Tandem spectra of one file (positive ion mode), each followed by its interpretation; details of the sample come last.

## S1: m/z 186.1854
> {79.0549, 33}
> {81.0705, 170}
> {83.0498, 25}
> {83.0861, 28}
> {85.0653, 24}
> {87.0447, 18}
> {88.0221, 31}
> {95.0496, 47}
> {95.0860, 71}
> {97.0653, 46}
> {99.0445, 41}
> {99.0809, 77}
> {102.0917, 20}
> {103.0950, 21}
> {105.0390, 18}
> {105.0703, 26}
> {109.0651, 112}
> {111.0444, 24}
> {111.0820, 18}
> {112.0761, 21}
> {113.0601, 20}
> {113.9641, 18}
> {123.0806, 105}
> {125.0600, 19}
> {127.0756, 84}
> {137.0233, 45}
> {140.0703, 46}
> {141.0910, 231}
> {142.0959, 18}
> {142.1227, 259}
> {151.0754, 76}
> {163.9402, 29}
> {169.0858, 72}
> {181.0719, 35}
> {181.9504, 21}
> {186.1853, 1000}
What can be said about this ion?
Tentative composition C11H24NO+. The call may need more than this one scan. tR 42 s.

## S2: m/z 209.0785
> {87.0447, 26}
> {93.0703, 31}
> {95.0496, 30}
> {99.0445, 27}
> {105.0339, 62} <C7H5O+ loss of C2H9NaO3>
> {105.0701, 22}
> {109.0652, 34}
> {121.0650, 39}
> {122.0968, 28}
> {123.0806, 24}
> {125.0599, 21}
> {149.0597, 194} <C9H9O2+ loss of H5NaO2>
> {151.0391, 33}
> {151.0752, 28}
> {167.0703, 1000} <C9H11O3+ loss of H3NaO>
> {181.0859, 86}
> {187.0277, 36}
> {187.0452, 27}
> {193.0853, 37}
> {205.0558, 33}
> {209.0785, 329} <C9H14NaO4+ (precursor)>
Which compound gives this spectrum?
C9H14NaO4+; most likely C9H14O4 as [M+Na]+. No structure assigned. This ion alone may not settle the call. Estimated probability 0.88. tR 54 s.

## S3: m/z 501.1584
> {169.0493, 10} <C8H9O4+>
> {185.0440, 11} <C8H9O5+>
> {206.0545, 38} <C9H11NaO4+•>
> {207.0650, 19} <C11H11O4+>
> {229.0710, 11} <C10H13O6+>
> {317.0841, 191} <C11H18NaO9+ loss of C9H12O4>
> {318.0861, 32}
> {341.0900, 12}
> {369.1167, 34} <C15H22NaO9+ loss of C5H8O4>
> {471.1566, 11}
> {501.1577, 1000} <C20H30NaO13+ (precursor)>
What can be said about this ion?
Tentatively COc1cc(OC)c(OC2OC(COC3OCC(O)(CO)C3O)C(O)C(O)C2O)c(OC)c1 or a related isomer (C20H30O13, [M+Na]+). Likely class: Organooxygen compounds. Estimated probability 0.50. tR 42 s.

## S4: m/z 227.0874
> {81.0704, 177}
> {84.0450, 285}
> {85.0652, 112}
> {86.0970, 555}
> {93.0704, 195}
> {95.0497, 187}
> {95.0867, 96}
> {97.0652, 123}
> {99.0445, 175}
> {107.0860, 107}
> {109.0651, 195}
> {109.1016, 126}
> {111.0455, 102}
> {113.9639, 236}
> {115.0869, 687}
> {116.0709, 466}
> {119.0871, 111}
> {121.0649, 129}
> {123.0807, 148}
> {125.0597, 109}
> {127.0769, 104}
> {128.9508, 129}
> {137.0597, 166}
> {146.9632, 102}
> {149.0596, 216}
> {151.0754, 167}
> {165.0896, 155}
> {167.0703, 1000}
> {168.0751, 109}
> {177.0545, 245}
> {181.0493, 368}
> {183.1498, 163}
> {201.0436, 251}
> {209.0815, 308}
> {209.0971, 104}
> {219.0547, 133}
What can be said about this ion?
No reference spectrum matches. No confident formula. Low-mass fragments fit 86.0970 C5H12N+, 84.0450 C4H6NO+, 81.0704 C6H9+. tR 43 s.

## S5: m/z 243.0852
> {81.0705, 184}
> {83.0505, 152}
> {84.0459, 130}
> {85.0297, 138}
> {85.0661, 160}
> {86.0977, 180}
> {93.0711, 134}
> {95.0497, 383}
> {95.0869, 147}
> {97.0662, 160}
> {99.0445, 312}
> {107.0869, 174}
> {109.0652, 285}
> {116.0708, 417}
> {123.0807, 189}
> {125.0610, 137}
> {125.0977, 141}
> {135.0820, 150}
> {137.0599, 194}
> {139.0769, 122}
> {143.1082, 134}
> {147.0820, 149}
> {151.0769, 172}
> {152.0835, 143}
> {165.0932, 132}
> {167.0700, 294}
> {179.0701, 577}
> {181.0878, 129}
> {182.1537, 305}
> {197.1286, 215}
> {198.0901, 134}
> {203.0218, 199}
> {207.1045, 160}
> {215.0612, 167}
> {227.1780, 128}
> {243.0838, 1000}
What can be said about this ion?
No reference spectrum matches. No confident formula. Mass differences fit CH2O2 + H2O to 179.0701. Low-mass fragments fit 109.0652 C7H9O+, 99.0445 C5H7O2+, 95.0497 C6H7O+, 81.0705 C6H9+. tR 52 s.

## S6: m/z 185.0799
> {79.0549, 141} <C6H7+ loss of C3H6O4>
> {81.0704, 220} <C6H9+ loss of C3H4O4>
> {83.0498, 109} <C5H7O+ loss of C4H6O3>
> {85.0290, 185} <C4H5O2+ loss of C5H8O2>
> {85.0654, 126} <C5H9O+ loss of C4H4O3>
> {87.0447, 80} <C4H7O2+ loss of C5H6O2>
> {93.0704, 148} <C7H9+ loss of C2H4O4>
> {95.0497, 160} <C6H7O+ loss of C3H6O3>
> {95.0860, 138} <C7H11+ loss of C2H2O4>
> {97.0653, 238} <C6H9O+ loss of C3H4O3>
> {98.0605, 145}
> {99.0446, 113} <C5H7O2+ loss of C4H6O2>
> {99.0809, 118} <C6H11O+ loss of C3H2O3>
> {102.0918, 307}
> {107.0495, 85} <C7H7O+ loss of C2H6O3>
> {107.0859, 116} <C8H11+ loss of CH2O4>
> {109.0652, 266} <C7H9O+ loss of C2H4O3>
> {111.0806, 138} <C7H11O+ loss of C2H2O3>
> {121.0650, 264} <C8H9O+ loss of CH2O2 + H2O>
> {123.0807, 151}
> {125.0599, 351} <C7H9O2+ loss of C2H4O2>
> {125.0978, 94}
> {125.1089, 223}
> {126.0915, 1000}
> {127.0755, 106} <C7H11O2+ loss of C2H2O2>
> {127.0951, 80}
> {139.0754, 171} <C8H11O2+ loss of CH2O2>
> {140.0704, 145}
> {141.0909, 180} <C8H13O2+ loss of CO2>
> {143.1179, 137}
> {149.0597, 154} <C9H9O2+ loss of 2 H2O>
> {149.0959, 87}
> {153.0546, 185} <C8H9O3+ loss of CH4O>
> {167.0703, 178} <C9H11O3+ loss of H2O>
> {167.1064, 97}
> {185.0802, 183} <C9H13O4+ (precursor)>
Identity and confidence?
C9H13O4+; most likely C9H12O4 as [M+H]+. No structure assigned. Estimated probability 0.77. tR 45 s.
Possible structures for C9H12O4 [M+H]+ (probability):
- Vanylglycol, COc1cc(C(O)CO)ccc1O, p=15%
- something else, p=85%

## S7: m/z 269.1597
> {75.0453, 25}
> {83.0497, 53} <C5H7O+ loss of C6H18O6>
> {84.0458, 27}
> {85.0298, 24}
> {87.0446, 124} <C4H7O2+ loss of C7H18O5>
> {89.0602, 992} <C4H9O2+ loss of C7H16O5>
> {90.0645, 46}
> {95.0497, 42} <C6H7O+ loss of C5H18O6>
> {97.0658, 21}
> {99.0444, 42} <C5H7O2+ loss of C6H18O5>
> {101.0601, 1000} <C5H9O2+ loss of C6H16O5>
> {102.0634, 61}
> {107.0707, 166} <C4H11O3+ loss of C7H14O4>
> {109.0661, 23}
> {119.0708, 49} <C5H11O3+ loss of C6H14O4>
> {123.0823, 26}
> {125.0614, 25}
> {127.0405, 29}
> {132.1034, 23}
> {133.0860, 161} <C6H13O3+ loss of C5H12O4>
> {145.0859, 407} <C7H13O3+ loss of C4H12O4>
> {146.0894, 42}
> {151.0964, 135} <C6H15O4+ loss of C5H10O3>
> {153.0554, 21}
> {163.0965, 158} <C7H15O4+ loss of C4H10O3>
> {165.0546, 45}
> {167.0700, 56} <C9H11O3+ loss of C2H14O4>
> {175.0966, 116} <C8H15O4+ loss of C3H10O3>
> {181.1094, 28}
> {189.0099, 22}
> {201.9824, 40}
> {207.1229, 76} <C9H19O5+ loss of C2H6O2>
> {225.1362, 29}
> {229.0532, 30}
> {239.0919, 35}
> {269.1599, 287} <C11H25O7+ (precursor)>
What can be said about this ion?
C11H25O7+; most likely C11H24O7 as [M+H]+. No structure assigned. Estimated probability 0.80. tR 45 s.
Possible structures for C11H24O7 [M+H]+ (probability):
- OCCOCCOCCOCC(O)COCCO (in silico), p=9%
- 1,3-bis[2-(2-hydroxyethoxy)ethoxy]propan-2-ol, OCCOCCOCC(O)COCCOCCO, p=7%
- something else, p=84%

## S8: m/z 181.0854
> {79.0549, 97} <C6H7+ loss of C4H6O3>
> {81.0704, 123} <C6H9+ loss of C4H4O3>
> {85.0289, 103} <C4H5O2+ loss of C6H8O>
> {91.0548, 103} <C7H7+ loss of C3H6O3>
> {93.0704, 245} <C7H9+ loss of C3H4O3>
> {95.0496, 555} <C6H7O+ loss of C4H6O2>
> {95.0860, 142} <C7H11+ loss of C3H2O3>
> {97.0652, 128} <C6H9O+ loss of C4H4O2>
> {99.0445, 577} <C5H7O2+ loss of C5H6O>
> {107.0858, 153} <C8H11+ loss of C2H2O3>
> {109.0651, 209} <C7H9O+ loss of C3H4O2>
> {111.0444, 124} <C6H7O2+ loss of C4H6O>
> {111.0808, 126} <C7H11O+ loss of C3H2O2>
> {113.9639, 1000}
> {119.0492, 90} <C8H7O+ loss of C2H6O2>
> {121.0650, 261} <C8H9O+ loss of C2H4O2>
> {123.0442, 627} <C7H7O2+ loss of C3H6O>
> {123.0806, 216}
> {125.0599, 132} <C7H9O2+ loss of C3H4O>
> {126.0438, 84}
> {131.9743, 435}
> {135.0687, 92}
> {135.0805, 597} <C9H11O+ loss of CH2O2>
> {136.0755, 296}
> {137.0598, 219} <C8H9O2+ loss of C2H4O>
> {137.0836, 177}
> {137.0976, 99}
> {138.0661, 190}
> {139.0757, 246} <C8H11O2+ loss of C2H2O>
> {141.9586, 200}
> {159.9691, 258}
> {163.0750, 477} <C10H11O2+ loss of H2O>
> {164.0794, 82}
> {165.0543, 174} <C9H9O3+ loss of CH4>
> {165.0910, 180}
> {181.0862, 649} <C10H13O3+ (precursor)>
Identity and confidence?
Ion formula C10H13O3+; adduct and structure open. Estimated probability 0.99. tR 48 s.

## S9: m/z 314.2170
> {81.0710, 30}
> {89.0602, 127} <C4H9O2+>
> {95.0503, 32}
> {101.0601, 124} <C5H9O2+>
> {105.0338, 198} <C7H5O+>
> {116.0711, 73}
> {122.0979, 48}
> {133.0863, 58} <C6H13O3+ loss of C7H19NO4>
> {145.0861, 89} <C7H13O3+ loss of C6H19NO4>
> {149.0597, 1000} <C9H9O2+ loss of C4H23NO5>
> {150.0630, 81}
> {167.0704, 60} <C9H11O3+ loss of C4H21NO4>
> {187.0298, 29}
> {200.1028, 107}
> {215.0577, 53}
> {269.1595, 215} <C11H25O7+ loss of C2H7N>
> {270.1670, 39}
> {297.1375, 42}
> {298.1790, 36}
Identity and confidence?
Tentative composition C13H32NO7+. Estimated probability 0.70. tR 49 s.

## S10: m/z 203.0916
> {81.0705, 456} <C6H9+ loss of C3H6O5>
> {83.0497, 334} <C5H7O+ loss of C4H8O4>
> {86.0606, 964}
> {87.0446, 474} <C4H7O2+ loss of C5H8O3>
> {87.0638, 104}
> {95.0858, 120} <C7H11+ loss of C2H4O5>
> {97.0653, 183} <C6H9O+ loss of C3H6O4>
> {98.0605, 199}
> {99.0445, 646} <C5H7O2+ loss of C4H8O3>
> {99.0808, 200} <C6H11O+ loss of C3H4O4>
> {101.0601, 715} <C5H9O2+ loss of C4H6O3>
> {104.0711, 143}
> {109.0651, 458} <C7H9O+ loss of C2H6O4>
> {111.0444, 889} <C6H7O2+ loss of C3H8O3>
> {116.1072, 184}
> {121.0649, 112} <C8H9O+ loss of CH6O4>
> {123.0807, 235}
> {123.1169, 103}
> {125.0599, 178} <C7H9O2+ loss of C2H6O3>
> {127.0755, 255} <C7H11O2+ loss of C2H4O3>
> {129.0547, 648} <C6H9O3+ loss of C3H6O2>
> {132.1018, 94}
> {139.0753, 213} <C8H11O2+ loss of CH2O2 + H2O>
> {141.0909, 899} <C8H13O2+ loss of CH2O3>
> {147.0650, 204} <C6H11O4+ loss of C3H4O>
> {151.0753, 145}
> {166.0859, 128}
> {167.0700, 150} <C9H11O3+ loss of 2 H2O>
> {169.0859, 654}
> {184.0970, 247}
> {184.1331, 1000}
> {185.0833, 126}
> {185.1367, 234}
> {186.1130, 111}
> {187.0964, 327}
> {203.0912, 470} <C9H15O5+ (precursor)>
What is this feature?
Ion formula C9H15O5+; adduct and structure open. Estimated probability 0.98. tR 51 s.

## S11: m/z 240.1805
> {89.0602, 465} <C4H9O2+ loss of C6H17NO3>
> {90.0636, 24}
> {107.0707, 47} <C4H11O3+ (piece *OCCOCCO)>
> {133.0860, 271}
> {134.0893, 22}
> {151.0964, 48} <C6H15O4+ (piece *OCCOCCOCCO)>
> {177.1123, 62} <C8H17O4+ loss of C2H9NO>
> {195.1227, 1000} <C8H19O5+ loss of C2H7N>
> {196.1261, 106}
What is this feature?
Likely 3,6,9,12-Tetraoxatetradecan-1-ol, CCOCCOCCOCCOCCO (C10H22O5, [M+NH4]+). Estimated probability 0.73. tR 42 s.
Possible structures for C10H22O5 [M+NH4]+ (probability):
- 3,6,9,12-Tetraoxatetradecan-1-ol, CCOCCOCCOCCOCCO, p=73%
- something else, p=27%

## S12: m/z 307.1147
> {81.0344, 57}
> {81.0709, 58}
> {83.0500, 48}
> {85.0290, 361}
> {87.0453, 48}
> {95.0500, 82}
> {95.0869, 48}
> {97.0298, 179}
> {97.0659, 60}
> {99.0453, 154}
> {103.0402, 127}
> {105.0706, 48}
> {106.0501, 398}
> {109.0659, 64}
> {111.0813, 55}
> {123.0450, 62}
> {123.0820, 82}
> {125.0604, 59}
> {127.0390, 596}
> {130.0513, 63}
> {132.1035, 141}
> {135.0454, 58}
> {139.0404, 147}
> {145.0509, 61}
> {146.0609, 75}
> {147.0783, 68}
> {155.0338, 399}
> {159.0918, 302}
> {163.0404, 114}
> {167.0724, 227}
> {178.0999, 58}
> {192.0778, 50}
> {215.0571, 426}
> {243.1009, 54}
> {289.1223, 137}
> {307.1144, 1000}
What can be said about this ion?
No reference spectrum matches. Candidate ion formulas, none certain: C12H15N6O4+ 0.17. Low-mass fragments fit 159.0918 C10H11N2+, 145.0509 C7H5N4+, 127.0390 C6H7O3+, 125.0604 C7H9O2+, 106.0501 C3H8NO3+, 105.0706 C8H9+, 85.0290 C4H5O2+. tR 50 s.

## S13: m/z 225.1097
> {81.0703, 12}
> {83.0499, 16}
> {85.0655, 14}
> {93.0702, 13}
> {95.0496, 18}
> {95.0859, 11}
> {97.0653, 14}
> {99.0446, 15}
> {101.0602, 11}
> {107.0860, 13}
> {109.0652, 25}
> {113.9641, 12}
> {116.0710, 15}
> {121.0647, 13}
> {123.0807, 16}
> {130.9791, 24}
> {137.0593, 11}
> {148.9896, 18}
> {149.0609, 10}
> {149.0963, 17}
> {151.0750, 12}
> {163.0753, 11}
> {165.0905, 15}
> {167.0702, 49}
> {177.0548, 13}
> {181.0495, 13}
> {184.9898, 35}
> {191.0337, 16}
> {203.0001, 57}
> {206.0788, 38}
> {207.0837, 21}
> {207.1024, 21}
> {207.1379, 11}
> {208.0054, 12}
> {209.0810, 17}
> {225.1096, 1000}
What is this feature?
C10H18NaO4+; most likely C10H18O4 as [M+Na]+. No structure assigned. tR 49 s.

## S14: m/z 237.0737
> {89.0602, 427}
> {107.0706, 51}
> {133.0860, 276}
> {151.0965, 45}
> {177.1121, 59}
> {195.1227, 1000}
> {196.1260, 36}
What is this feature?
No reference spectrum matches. No confident formula. Low-mass fragments fit 133.0860 C6H13O3+, 107.0706 C4H11O3+, 89.0602 C4H9O2+. tR 50 s.

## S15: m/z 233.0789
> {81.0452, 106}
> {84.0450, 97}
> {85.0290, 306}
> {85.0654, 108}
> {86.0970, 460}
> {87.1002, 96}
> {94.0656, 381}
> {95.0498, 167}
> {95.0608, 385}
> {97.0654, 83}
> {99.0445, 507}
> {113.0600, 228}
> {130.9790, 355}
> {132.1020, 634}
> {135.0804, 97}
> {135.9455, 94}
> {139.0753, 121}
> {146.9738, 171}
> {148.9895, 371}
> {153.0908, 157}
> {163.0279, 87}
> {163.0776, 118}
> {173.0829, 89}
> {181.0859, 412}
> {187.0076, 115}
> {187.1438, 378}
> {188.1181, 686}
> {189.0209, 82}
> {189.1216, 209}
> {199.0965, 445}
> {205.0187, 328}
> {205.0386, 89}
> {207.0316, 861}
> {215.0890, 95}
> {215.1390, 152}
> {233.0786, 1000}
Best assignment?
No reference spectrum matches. No confident formula. Low-mass fragments fit 135.0804 C9H11O+, 113.0600 C6H9O2+, 99.0445 C5H7O2+, 97.0654 C6H9O+, 95.0608 C5H7N2+, 95.0498 C6H7O+, 94.0656 C6H8N+, 86.0970 C5H12N+, 85.0654 C5H9O+, 85.0290 C4H5O2+, 84.0450 C4H6NO+, 81.0452 C4H5N2+. tR 43 s.

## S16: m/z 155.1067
> {79.0549, 181} <C6H7+ loss of C3H8O2>
> {81.0342, 67} <C5H5O+ loss of C4H10O>
> {81.0705, 664} <C6H9+ loss of C3H6O2>
> {83.0497, 193} <C5H7O+ loss of C4H8O>
> {83.0860, 73} <C6H11+ loss of C3H4O2>
> {85.0290, 314} <C4H5O2+ loss of C5H10>
> {85.0654, 183} <C5H9O+ loss of C4H6O>
> {90.9482, 112}
> {91.0547, 133} <C7H7+ loss of C2H8O2>
> {93.0704, 292} <C7H9+ loss of C2H6O2>
> {95.0496, 799} <C6H7O+ loss of C3H8O>
> {95.0860, 434} <C7H11+ loss of C2H4O2>
> {96.0529, 83}
> {97.0289, 136} <C5H5O2+ loss of C4H10>
> {97.0652, 1000} <C6H9O+ loss of C3H6O>
> {99.0445, 381} <C5H7O2+ loss of C4H8>
> {109.0651, 681} <C7H9O+ loss of C2H6O>
> {109.1015, 228} <C8H13+ loss of CH2O2>
> {110.0717, 736}
> {111.0444, 640} <C6H7O2+ loss of C3H8>
> {111.0808, 308} <C7H11O+ loss of C2H4O>
> {112.0771, 95}
> {113.0600, 94} <C6H9O2+ loss of C3H6>
> {113.0964, 243} <C7H13O+ loss of C2H2O>
> {113.9639, 514}
> {119.0493, 117}
> {127.0755, 158} <C7H11O2+ loss of C2H4>
> {131.9742, 223}
> {137.0248, 124}
> {137.0362, 180}
> {137.0598, 358}
> {137.0961, 179} <C9H13O+ loss of H2O>
> {138.0912, 242}
> {139.0393, 115}
> {139.0753, 227} <C8H11O2+ loss of CH4>
> {155.1066, 549} <C9H15O2+ (precursor)>
Annotation?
C9H15O2+; most likely C9H14O2 as [M+H]+. No structure assigned. Estimated probability 0.82. tR 49 s.

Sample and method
Species: Homo sapiens
Instrument: Q Exactive
Preparation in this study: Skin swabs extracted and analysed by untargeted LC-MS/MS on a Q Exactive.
Sample metadata: material: skin swab
Study: MS Person Group 2
Repository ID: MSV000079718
